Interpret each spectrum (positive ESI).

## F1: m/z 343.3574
184.1238  44 | 155.0856  47 | 97.1014  64 = C7H13+ | 91.0550  56 | 83.0854  240 = C6H11+ | 71.0852  146 = C5H11+ | 69.0695  799 = C5H9+ | 57.0694  447 = C4H9+ | 55.0539  1000 = C4H7+ | 43.0541  179 = C3H7+ | 41.0381  104 = C3H5+
Identity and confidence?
C22H47O2+; most likely C22H46O2 as [M+H]+. No structure assigned. Eluted at 5.4 min.
Possible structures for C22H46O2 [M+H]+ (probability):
1,22-Docosanediol, OCCCCCCCCCCCCCCCCCCCCCCO 0.06
docosane-1,13-diol, CCCCCCCCCC(O)CCCCCCCCCCCCO 0.05
CC(O)CCCCCCCCCCCCCCCCCCCCO (in silico) 0.03
CCCCCCCCCCC(O)CCCCCCCCCCCO (in silico) 0.03
not listed 0.83

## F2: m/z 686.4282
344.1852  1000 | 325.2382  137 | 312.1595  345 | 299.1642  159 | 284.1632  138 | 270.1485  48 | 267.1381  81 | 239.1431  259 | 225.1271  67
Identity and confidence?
Formula candidates: C39H60NO9+ (100% of fragment height); C32H64NO14+ (100% of fragment height). Eluted at 5.5 min.

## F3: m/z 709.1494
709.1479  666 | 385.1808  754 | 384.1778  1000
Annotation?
Formula candidates: C28H34N2NaO16S+ (91% of fragment height). Eluted at 5.6 min.

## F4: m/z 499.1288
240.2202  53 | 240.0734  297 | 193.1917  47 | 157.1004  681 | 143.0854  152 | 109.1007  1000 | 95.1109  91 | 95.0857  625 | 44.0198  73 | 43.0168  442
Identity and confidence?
Fragments with one fitting formula: 157.1004 C12H13+, 143.0854 C11H11+, 109.1007 C8H13+, 95.0857 C7H11+, 43.0168 C2H3O+. Eluted at 5.6 min.

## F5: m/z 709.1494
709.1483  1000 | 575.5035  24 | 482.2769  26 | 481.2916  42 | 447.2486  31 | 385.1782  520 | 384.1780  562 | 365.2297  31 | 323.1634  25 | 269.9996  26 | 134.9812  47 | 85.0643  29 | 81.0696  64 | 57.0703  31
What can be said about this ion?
Fragments with one fitting formula: 81.0696 C6H9+, 57.0703 C4H9+. Eluted at 5.6 min.

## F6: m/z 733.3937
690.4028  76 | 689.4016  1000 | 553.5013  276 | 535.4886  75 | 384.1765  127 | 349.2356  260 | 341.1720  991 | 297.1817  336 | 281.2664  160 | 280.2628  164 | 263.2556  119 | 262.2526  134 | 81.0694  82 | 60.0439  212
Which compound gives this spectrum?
Losses from the precursor: CO2 to 689.4016. Fragments with one fitting formula: 81.0694 C6H9+, 60.0439 C2H6NO+. Eluted at 5.6 min.

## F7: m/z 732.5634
689.4033  154 | 571.5137  57 | 570.5106  1000 = C34H68NO5+ | 552.5000  522 = C34H66NO4+ | 534.4894  72 = C34H64NO3+ | 280.2641  66 = C18H34NO+
Annotation?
A weak lead: HexCer 34:1;O4, C40H77NO10, [M+H]+. Eluted at 5.6 min.

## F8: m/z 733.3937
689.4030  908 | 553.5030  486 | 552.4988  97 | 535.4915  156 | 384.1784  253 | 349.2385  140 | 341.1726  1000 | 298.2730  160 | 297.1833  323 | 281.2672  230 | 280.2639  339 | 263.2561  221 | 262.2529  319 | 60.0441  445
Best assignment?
Losses from the precursor: CO2 to 689.4030. Fragments with one fitting formula: 60.0441 C2H6NO+. Eluted at 5.7 min.

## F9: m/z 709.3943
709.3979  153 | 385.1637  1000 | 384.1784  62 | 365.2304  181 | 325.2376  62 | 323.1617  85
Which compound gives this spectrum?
Formula candidates: C41H57O10+ (91% of fragment height). Eluted at 5.7 min.

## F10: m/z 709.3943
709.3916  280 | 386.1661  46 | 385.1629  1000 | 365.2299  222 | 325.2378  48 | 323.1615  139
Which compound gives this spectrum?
Formula candidates: C41H57O10+ (93% of fragment height). Eluted at 5.8 min.

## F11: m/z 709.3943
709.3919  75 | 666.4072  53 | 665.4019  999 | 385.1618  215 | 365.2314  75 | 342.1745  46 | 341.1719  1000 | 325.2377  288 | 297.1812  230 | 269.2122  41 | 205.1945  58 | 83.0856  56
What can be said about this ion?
Losses from the precursor: CO2 to 665.4019. Fragments with one fitting formula: 83.0856 C6H11+. Eluted at 5.8 min.

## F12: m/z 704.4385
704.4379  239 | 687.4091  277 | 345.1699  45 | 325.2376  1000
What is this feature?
Losses from the precursor: NH3 to 687.4091. Formula candidates: C45H58N3O4+ (89% of fragment height). Eluted at 5.8 min.

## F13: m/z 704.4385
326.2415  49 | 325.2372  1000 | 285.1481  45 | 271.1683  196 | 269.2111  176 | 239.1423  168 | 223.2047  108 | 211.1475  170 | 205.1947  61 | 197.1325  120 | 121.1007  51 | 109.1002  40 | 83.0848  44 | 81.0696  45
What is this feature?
Fragments with one fitting formula: 121.1007 C9H13+. Formula candidates: C39H62NO10+ (93% of fragment height). Eluted at 5.8 min.

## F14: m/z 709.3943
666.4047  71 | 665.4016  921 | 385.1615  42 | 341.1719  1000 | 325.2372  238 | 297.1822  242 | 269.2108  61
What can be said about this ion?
Losses from the precursor: CO2 to 665.4016. Formula candidates: C41H57O10+ (92% of fragment height). Eluted at 5.9 min.

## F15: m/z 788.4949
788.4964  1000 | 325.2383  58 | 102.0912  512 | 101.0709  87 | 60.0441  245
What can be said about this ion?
Fragments with one fitting formula: 101.0709 C4H9N2O+, 60.0441 C2H6NO+. Eluted at 5.9 min.

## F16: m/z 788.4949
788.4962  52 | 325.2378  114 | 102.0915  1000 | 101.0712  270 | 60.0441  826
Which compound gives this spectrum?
Fragments with one fitting formula: 101.0712 C4H9N2O+, 60.0441 C2H6NO+. Eluted at 5.9 min.

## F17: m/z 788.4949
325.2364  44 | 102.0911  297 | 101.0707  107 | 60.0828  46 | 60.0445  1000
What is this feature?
Fragments with one fitting formula: 101.0707 C4H9N2O+, 60.0445 C2H6NO+. Eluted at 5.9 min.

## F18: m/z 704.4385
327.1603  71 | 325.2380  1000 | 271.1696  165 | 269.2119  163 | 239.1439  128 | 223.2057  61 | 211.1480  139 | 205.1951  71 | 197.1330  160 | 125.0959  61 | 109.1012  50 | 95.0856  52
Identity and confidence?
Fragments with one fitting formula: 95.0856 C7H11+. Formula candidates: C39H62NO10+ (94% of fragment height). Eluted at 5.9 min.

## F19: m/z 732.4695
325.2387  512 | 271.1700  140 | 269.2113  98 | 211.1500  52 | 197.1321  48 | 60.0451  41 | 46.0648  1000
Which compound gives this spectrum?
Fragments with one fitting formula: 46.0648 C2H8N+. Formula candidates: C41H66NO10+ (92% of fragment height). Eluted at 5.9 min.

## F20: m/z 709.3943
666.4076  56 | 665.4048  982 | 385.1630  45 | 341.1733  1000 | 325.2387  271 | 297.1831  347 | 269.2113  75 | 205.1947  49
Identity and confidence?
Losses from the precursor: CO2 to 665.4048. Formula candidates: C41H57O10+ (90% of fragment height). Eluted at 5.9 min.

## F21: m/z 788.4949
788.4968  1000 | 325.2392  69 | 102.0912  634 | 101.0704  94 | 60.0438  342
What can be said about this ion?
Fragments with one fitting formula: 101.0704 C4H9N2O+, 60.0438 C2H6NO+. Eluted at 5.9 min.

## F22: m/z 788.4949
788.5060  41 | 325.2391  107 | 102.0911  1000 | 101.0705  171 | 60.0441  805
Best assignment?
Fragments with one fitting formula: 101.0705 C4H9N2O+, 60.0441 C2H6NO+. Eluted at 5.9 min.

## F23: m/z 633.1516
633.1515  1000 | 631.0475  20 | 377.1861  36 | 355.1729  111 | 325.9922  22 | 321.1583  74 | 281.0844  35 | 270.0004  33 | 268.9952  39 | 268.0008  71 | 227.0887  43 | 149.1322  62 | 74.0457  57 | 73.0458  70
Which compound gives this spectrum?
Fragments with one fitting formula: 149.1322 C11H17+. Eluted at 5.9 min.

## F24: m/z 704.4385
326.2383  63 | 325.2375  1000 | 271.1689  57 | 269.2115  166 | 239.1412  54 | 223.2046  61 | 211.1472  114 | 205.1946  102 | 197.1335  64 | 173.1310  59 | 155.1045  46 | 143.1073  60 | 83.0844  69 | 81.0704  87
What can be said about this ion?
Fragments with one fitting formula: 143.1073 C8H15O2+, 83.0844 C6H11+, 81.0704 C6H9+. Eluted at 5.9 min.

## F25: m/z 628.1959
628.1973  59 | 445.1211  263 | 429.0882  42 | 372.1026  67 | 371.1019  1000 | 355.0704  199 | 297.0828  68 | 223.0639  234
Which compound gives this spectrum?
Reads as siloxane background ion. Eluted at 5.9 min.

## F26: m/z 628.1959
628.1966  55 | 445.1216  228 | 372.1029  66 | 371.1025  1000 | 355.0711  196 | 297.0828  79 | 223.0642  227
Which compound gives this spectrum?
Reads as siloxane background ion. Eluted at 6.0 min.

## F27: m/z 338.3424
338.3430  270 = precursor | 135.1165  250 = C10H15+ | 114.0912  306 = C6H12NO+ | 111.1167  271 = C8H15+ | 109.1013  336 = C8H13+ | 97.1010  798 = C7H13+ | 95.0853  361 = C7H11+ | 83.0854  804 = C6H11+ | 81.0696  380 = C6H9+ | 71.0853  507 = C5H11+ | 69.0696  1000 = C5H9+ | 57.0696  911 = C4H9+ | 55.0536  247 = C4H7+ | 43.0536  289 = C3H7+
Best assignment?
C22H44NO+; most likely C22H43NO as [M+H]+. No structure assigned. Eluted at 6.0 min.

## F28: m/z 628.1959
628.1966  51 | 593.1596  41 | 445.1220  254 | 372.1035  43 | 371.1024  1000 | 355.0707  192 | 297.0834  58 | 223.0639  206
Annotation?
Reads as siloxane background ion. Eluted at 6.0 min.

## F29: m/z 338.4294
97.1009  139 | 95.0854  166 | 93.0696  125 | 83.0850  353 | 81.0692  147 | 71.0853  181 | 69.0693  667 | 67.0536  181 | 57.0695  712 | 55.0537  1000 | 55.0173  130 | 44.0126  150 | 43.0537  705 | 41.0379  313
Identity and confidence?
Fragments with one fitting formula: 97.1009 C7H13+, 95.0854 C7H11+, 93.0696 C7H9+, 83.0850 C6H11+, 81.0692 C6H9+, 71.0853 C5H11+, 69.0693 C5H9+, 67.0536 C5H7+, 57.0695 C4H9+, 55.0537 C4H7+, 55.0173 C3H3O+, 43.0537 C3H7+, 41.0379 C3H5+. Eluted at 6.0 min.

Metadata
Species: Thapsia garganica
Preparation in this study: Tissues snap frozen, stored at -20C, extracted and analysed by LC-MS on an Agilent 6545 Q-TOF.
Data set: Thapsia Chemical Defense
Repository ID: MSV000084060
